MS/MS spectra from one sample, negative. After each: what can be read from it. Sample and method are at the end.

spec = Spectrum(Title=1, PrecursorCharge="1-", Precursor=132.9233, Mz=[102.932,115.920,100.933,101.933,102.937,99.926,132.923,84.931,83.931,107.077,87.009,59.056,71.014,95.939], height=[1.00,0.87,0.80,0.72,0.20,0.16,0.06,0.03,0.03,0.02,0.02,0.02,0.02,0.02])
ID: Reads as inorganic or metal-containing ion. RT 10.0 min. Collision energy 35.

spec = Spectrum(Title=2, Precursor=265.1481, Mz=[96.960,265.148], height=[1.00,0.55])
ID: Likely Dodecyl sulfate, CCCCCCCCCCCCOS(=O)(=O)O or a close isomer (C12H26O4S, [M-H]-). Likely class: Organic sulfuric acids and derivatives. RT 10.0 min. Collision energy 35.
Structure candidates for C12H26O4S [M-H]-, most likely first: Dodecyl sulfate, CCCCCCCCCCCCOS(=O)(=O)O: 0.80 | none of these: 0.20
Peak formulas, by exact mass: 96.960: HO4S- | 265.148: precursor

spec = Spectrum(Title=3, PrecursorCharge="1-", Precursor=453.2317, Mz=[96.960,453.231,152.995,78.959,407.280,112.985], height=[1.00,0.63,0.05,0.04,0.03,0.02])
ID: Likely formula C24H38O6S ([M-H]-, ion C24H37O6S-). Likely class: Steroids and steroid derivatives. RT 10.0 min. Collision energy 35.
Structure candidates for C24H38O6S [M-H]-, most likely first: CC(CCC(=O)O)C1CCC2C3CC=C4CC(OS(=O)(=O)O)CCC4(C)C3CCC12C: 0.26 | CC(CCC(=O)O)C1CCC2C3C4CC5CC(CCC5(C)C3CCC12C)OS(=O)(=O)O4: 0.12 | CC(=O)CC(C)C1CCC2C3CC(O)C4CC(OS(=O)(=O)O)CCC4(C)C3=CCC12C: 0.08 | none of these: 0.54
Peak formulas, by exact mass: 96.960: HO4S- | 453.231: precursor

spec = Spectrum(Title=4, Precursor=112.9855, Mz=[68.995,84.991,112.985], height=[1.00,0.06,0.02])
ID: Likely Trifluoroacetic acid, O=C(O)C(F)(F)F (C2HF3O2, [M-H]-). Likely class: Carboxylic acids and derivatives. RT 10.0 min. Collision energy 35.
Structure candidates for C2HF3O2 [M-H]-, most likely first: Trifluoroacetic acid, O=C(O)C(F)(F)F: 0.81 | none of these: 0.19
Peak formulas, by exact mass: 68.995: CF3- (loss of CO2) | 84.991: CF3O- (loss of CO) | 112.985: precursor

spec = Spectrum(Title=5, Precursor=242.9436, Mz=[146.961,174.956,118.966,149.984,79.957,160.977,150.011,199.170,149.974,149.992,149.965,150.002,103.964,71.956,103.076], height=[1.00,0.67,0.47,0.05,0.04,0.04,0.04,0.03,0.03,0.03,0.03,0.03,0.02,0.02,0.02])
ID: Reads as inorganic or metal-containing ion. RT 10.0 min. Collision energy 35.

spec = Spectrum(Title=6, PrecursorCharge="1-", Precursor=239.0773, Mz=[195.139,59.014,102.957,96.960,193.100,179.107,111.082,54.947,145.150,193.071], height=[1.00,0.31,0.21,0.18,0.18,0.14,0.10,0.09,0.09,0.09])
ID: Composition C8H15O8-; not identified further. Some main peaks are unassigned, so the spectrum may be mixed. RT 10.0 min. Collision energy 35.

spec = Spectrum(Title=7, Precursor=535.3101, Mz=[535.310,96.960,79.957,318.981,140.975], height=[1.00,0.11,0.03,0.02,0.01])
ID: Best ion formula, uncertain: C30H47O6S-. RT 10.0 min. Collision energy 35.
Structure candidates for C30H48O6S [M-H]-, most likely first: CC(C)=CC(=O)CC(C)C1CCC2(C)C3CCC4C(C)(COS(=O)(=O)O)C(O)CCC45CC35CCC12C: 0.40 | CC(C)=CC(=O)CC(C)C1CCC2(C)C3CCC4C(C)(CO)C(OS(=O)(=O)O)CCC45CC35CCC12C: 0.10 | none of these: 0.50
Peak formulas, by exact mass: 96.960: HO4S- | 535.310: precursor

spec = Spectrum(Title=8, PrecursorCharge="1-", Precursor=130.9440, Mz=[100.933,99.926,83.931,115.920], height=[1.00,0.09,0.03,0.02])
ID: Reads as inorganic or metal-containing ion. RT 10.0 min. Collision energy 35.

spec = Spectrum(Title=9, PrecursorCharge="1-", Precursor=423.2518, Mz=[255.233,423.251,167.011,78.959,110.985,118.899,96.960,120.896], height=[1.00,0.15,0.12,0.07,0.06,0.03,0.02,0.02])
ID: [M-H]- of C20H41O7P; a weak lead is CCCCCCCCCCCCCCCC(=O)OCC(O)COP(=O)(O)OC or something close to it. Likely class: Glycerophospholipids. RT 10.0 min. Collision energy 35.
Structure candidates for C20H41O7P [M-H]-, most likely first: CCCCCCCCCCCCCCCC(=O)OCC(O)COP(=O)(O)OC: 0.56 | CCCCCCCCCCCCCCCC(=O)OC(CO)COP(=O)(O)OC (in silico): 0.04 | (2-methoxy-3-phosphonooxypropyl) hexadecanoate, CCCCCCCCCCCCCCCC(=O)OCC(COP(=O)(O)O)OC: 0.04 | none of these: 0.36
Peak formulas, by exact mass: 78.959: O3P- | 110.985: CH4O4P- | 167.011: C4H8O5P- | 255.233: C16H31O2- | 423.251: precursor

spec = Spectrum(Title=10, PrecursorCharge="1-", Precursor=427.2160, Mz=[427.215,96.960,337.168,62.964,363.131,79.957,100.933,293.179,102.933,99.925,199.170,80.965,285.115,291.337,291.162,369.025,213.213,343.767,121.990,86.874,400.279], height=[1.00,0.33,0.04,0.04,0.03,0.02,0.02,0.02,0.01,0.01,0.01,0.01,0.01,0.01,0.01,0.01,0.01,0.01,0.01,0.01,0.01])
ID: Likely formula C22H36O6S ([M-H]-, ion C22H35O6S-). RT 10.0 min. Collision energy 35.
Structure candidates for C22H36O6S [M-H]-, most likely first: CC1(C2CCC3C2(C)CCC2C(C)(C)C(OS(=O)(=O)O)CCC23C)CCC(=O)O1: 0.12 | C=C1CCC2C(C)(COC(C)=O)CCCC2(C)C1CCC(C)=CCOS(=O)(=O)O (in silico): 0.04 | none of these: 0.84
Peak formulas, by exact mass: 96.960: HO4S- | 293.179: C14H29O4S- | 337.168: C15H29O6S- (loss of C7H6) | 427.215: precursor

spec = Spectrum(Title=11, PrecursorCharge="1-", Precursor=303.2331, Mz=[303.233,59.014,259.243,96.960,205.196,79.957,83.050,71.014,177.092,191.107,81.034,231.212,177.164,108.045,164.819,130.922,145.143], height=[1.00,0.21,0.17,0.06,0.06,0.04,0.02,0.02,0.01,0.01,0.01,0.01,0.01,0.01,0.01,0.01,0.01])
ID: Likely formula C20H32O2 ([M-H]-, ion C20H31O2-). Likely class: Fatty Acyls. RT 10.0 min. Collision energy 35.
Peak formulas, by exact mass: 59.014: C2H3O2- | 71.014: C3H3O2- | 81.034: C5H5O- | 83.050: C5H7O- | 177.092: C11H13O2- | 177.164: C13H21- | 191.107: C12H15O2- | 205.196: C15H25- (loss of C5H6O2) | 231.212: C17H27- (loss of C3H4O2) | 259.243: C19H31- (loss of CO2) | 303.233: precursor

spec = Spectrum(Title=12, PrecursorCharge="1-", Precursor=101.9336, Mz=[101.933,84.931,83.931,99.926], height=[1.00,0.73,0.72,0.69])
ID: Reads as inorganic or metal-containing ion. A better scan would help confirm this. RT 10.0 min. Collision energy 35.

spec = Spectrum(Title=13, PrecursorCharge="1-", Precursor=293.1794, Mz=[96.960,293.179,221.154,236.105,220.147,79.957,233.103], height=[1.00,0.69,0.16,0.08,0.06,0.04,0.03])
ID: [M-H]- of C14H30O4S; a weak lead is Myristyl sulfate, CCCCCCCCCCCCCCOS(=O)(=O)O or something close to it. Likely class: Organic sulfuric acids and derivatives. RT 10.0 min. Collision energy 35.
Structure candidates for C14H30O4S [M-H]-, most likely first: Myristyl sulfate, CCCCCCCCCCCCCCOS(=O)(=O)O: 0.51 | sodium-tetradecyl-sulfate, CCCCC(CC)CCC(CC(C)C)OS(=O)(=O)O: 0.11 | none of these: 0.38
Peak formulas, by exact mass: 96.960: HO4S- | 221.154: C14H21O2- (loss of H8O2S) | 293.179: precursor

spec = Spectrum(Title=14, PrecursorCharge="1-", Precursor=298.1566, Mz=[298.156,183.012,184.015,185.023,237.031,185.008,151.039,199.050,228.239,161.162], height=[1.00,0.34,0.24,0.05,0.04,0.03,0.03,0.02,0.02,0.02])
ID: Likely formula C16H26O3S ([M-H]-, ion C16H25O3S-). Likely class: Benzene and substituted derivatives. The selected precursor is its M+1 isotope peak. RT 10.0 min. Collision energy 35.

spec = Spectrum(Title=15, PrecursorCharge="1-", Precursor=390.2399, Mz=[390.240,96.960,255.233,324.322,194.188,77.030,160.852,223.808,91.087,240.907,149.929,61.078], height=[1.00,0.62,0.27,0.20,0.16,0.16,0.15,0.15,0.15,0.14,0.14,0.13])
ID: Best ion formula, uncertain: C21H32N3O4-. A better scan would help confirm this. Some main peaks are unassigned, so the spectrum may be mixed. RT 10.0 min. Collision energy 35.

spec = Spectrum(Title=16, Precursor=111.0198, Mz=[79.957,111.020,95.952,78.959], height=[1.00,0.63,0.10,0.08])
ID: Reads as inorganic or metal-containing ion. RT 10.0 min. Collision energy 35.

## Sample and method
Source: Homo sapiens
MS platform: Thermo Fusion Tribrid Orbitrap
Preparation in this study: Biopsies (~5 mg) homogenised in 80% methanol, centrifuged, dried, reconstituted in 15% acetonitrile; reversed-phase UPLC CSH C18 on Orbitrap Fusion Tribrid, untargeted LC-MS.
Material: colon biopsy
Treatment: before FMT-AID
Clinical group: ulcerative colitis
Sample metadata: sample source: Biopsy; factor: Pre-FMT
Project: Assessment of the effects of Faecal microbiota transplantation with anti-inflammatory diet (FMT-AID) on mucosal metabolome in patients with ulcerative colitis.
